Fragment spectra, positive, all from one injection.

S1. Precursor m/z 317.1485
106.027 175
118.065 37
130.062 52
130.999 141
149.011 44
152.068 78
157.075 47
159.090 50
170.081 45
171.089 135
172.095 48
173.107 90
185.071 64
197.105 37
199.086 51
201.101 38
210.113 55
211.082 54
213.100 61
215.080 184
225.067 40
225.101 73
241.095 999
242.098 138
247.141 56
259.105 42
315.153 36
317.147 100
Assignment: Small ions: 171.089 C11H11N2+, 106.027 C6H4NO+. Observed at 178 s.

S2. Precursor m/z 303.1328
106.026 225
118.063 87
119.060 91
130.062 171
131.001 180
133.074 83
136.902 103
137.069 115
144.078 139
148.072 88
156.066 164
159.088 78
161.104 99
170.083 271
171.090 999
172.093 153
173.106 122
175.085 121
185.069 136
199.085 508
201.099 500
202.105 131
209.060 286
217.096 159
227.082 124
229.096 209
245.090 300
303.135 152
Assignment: Small ions: 171.090 C11H11N2+, 137.069 C7H9N2O+, 133.074 C8H9N2+, 118.063 C8H8N+. Observed at 179 s.

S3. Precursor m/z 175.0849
80.048 55 C5H6N+ (loss of C5H5NO)
93.056 87
106.064 37
108.042 77 C6H6NO+ (loss of C4H5N)
111.030 178
116.047 37
117.056 62
120.042 30
130.063 162
137.068 51
142.052 92
143.059 149 C9H7N2+ (loss of CH4O)
144.063 51
155.057 44
156.066 172 C10H8N2+•
157.074 999 C10H9N2+ (loss of H2O)
158.080 284
159.089 106
171.090 78
Assignment: C10H11N2O+; most likely C10H10N2O as [M+H]+. No structure assigned. Estimated probability 0.72. Observed at 180 s.

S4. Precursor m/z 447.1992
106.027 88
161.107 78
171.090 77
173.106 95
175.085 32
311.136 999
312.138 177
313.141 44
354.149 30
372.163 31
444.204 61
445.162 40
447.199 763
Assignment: Small ions: 173.106 C11H13N2+, 171.090 C11H11N2+. Observed at 181 s.

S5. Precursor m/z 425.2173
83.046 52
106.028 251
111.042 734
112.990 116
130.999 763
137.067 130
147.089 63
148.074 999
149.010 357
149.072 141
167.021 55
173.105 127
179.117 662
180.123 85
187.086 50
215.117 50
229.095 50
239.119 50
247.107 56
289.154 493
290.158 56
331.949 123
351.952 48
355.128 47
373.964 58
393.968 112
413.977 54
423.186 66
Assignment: Small ions: 173.105 C11H13N2+, 111.042 C6H7O2+. Observed at 182 s.

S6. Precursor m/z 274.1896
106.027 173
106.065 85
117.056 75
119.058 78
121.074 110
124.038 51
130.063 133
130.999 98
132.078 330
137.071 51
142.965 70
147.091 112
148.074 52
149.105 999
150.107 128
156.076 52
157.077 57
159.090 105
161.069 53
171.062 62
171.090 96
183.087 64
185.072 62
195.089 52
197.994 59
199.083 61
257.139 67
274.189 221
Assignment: Small ions: 171.090 C11H11N2+, 159.090 C10H11N2+, 149.105 C9H13N2+. Observed at 183 s.

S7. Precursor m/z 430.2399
106.026 66 C4H2N4+•
119.059 21 C7H7N2+
145.077 19
151.004 30
159.089 24 C10H11N2+
161.106 40 C10H13N2+
171.091 21
173.105 46 C11H13N2+
175.079 18
187.086 30
217.100 19
240.116 18
241.100 18
242.105 19
244.991 17
263.002 26
268.136 25 C11H18N5O3+
284.120 19
296.145 150 C13H20N4O4+•
323.135 19 C19H19N2O3+
337.114 20
342.128 21
354.188 421 C19H24N5O2+ (loss of C3H8O2)
355.128 28
355.191 67
356.192 33
428.184 27
430.241 999 precursor
Assignment: Best ion formula, uncertain: C22H32N5O4+. Estimated probability 0.54. Observed at 188 s.

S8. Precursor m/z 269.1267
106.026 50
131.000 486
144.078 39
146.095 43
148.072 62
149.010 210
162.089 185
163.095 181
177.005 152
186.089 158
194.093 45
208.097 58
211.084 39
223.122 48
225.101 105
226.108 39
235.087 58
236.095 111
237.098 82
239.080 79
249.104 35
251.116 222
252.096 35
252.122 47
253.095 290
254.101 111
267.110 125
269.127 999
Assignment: Mass differences fit H2O to 251.116. Small ions: 163.095 C8H11N4+, 146.095 C10H12N+. Observed at 190 s.

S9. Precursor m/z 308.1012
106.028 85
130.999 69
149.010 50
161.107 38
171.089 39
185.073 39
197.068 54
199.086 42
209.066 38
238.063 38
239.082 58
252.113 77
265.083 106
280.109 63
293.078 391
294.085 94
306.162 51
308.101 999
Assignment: Formula candidates: C15H19NO4P+ (score 0.75, explains 53%). If right, neutral C15H18NO4P, [M+H]+. Assuming C15H19NO4P+: fragments: 294.085 C14H17NO4P+, 106.028 C6H4NO+. Observed at 203 s.

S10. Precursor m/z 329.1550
106.025 72 C4H5NNaO+
112.071 62
131.000 126
156.100 999 C8H14NO2+
212.126 45 C11H18NO3+
214.142 62 C11H20NO3+
Assignment: Best ion formula, uncertain: C15H22N4NaO3+. Estimated probability 0.62. Observed at 218 s.

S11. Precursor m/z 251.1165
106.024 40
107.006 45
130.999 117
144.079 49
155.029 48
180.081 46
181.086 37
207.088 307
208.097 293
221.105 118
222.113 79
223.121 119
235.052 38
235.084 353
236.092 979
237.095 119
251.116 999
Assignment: Mass differences fit CO to 223.121. Small ions: 144.079 C10H10N+. Observed at 268 s.

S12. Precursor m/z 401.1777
131.000 69
285.095 84 C14H13N4O3+
299.109 78
345.116 133 C16H17N4O5+ (loss of C4H8)
346.121 35
401.177 999 precursor
Assignment: Best ion formula, uncertain: C20H25N4O5+. Estimated probability 0.64. Observed at 288 s.
Chance of each structure for C20H24N4O5 [M+H]+: 2,6-ditert-butyl-4-[(2,4-dinitrophenyl)diazenyl]phenol, CC(C)(C)c1cc(N=Nc2ccc([N+](=O)[O-])cc2[N+](=O)[O-])cc(C(C)(C)C)c1O (0.11); CC(C)(C)OC(=O)Cn1c(-c2cc(N)cc(C(=O)O)c2)cnc(NC2CC2)c1=O (0.03); CCOc1cc2ncnc(Oc3cnn(CC(=O)OC(C)(C)C)c3)c2cc1OC (0.03); something else (0.83)

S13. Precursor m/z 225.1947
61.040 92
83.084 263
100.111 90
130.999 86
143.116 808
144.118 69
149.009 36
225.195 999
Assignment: Small ions: 143.116 C7H15N2O+, 100.111 C6H14N+, 83.084 C6H11+. Observed at 303 s.

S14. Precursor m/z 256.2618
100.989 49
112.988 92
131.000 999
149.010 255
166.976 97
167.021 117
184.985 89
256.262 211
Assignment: Best ion formula, uncertain: C16H34NO+. This scan alone may not settle the call. Much of the strong signal is not assigned to this ion. Observed at 467 s.

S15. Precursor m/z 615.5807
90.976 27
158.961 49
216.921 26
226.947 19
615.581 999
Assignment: Reads as inorganic or metal-containing ion. Estimated probability 0.80. Observed at 699 s.

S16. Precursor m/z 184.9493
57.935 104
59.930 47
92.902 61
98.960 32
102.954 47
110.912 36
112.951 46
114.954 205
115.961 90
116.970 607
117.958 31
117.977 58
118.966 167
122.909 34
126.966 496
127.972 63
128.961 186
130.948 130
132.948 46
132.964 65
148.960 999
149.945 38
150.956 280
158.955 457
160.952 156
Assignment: Reads as inorganic or metal-containing ion. Estimated probability 0.65. Observed at 732 s.

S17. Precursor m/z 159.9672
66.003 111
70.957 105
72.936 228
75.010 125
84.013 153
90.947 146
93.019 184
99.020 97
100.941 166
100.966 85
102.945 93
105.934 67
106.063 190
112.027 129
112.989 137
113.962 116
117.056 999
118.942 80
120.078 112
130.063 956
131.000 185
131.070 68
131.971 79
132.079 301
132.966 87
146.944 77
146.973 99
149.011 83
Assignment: Mass differences fit CH2O2 to 113.962. Observed at 738 s.

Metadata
Organism: Mus musculus
Mass spectrometer: maXis
Study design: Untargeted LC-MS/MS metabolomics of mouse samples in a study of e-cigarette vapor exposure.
Extract: methanol
Method: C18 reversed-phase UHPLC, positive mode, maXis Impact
Project: SEED - - E-cig
Tags: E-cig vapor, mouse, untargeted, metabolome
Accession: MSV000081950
